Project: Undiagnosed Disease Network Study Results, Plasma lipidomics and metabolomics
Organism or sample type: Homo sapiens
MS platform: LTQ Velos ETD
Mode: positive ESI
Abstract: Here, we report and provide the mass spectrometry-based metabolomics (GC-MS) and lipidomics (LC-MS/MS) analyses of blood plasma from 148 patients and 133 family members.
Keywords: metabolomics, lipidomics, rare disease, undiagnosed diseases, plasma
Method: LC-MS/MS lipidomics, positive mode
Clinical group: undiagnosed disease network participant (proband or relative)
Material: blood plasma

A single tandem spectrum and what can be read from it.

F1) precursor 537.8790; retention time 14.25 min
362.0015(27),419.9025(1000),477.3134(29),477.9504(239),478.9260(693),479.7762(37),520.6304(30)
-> Reads as inorganic or metal-containing ion.
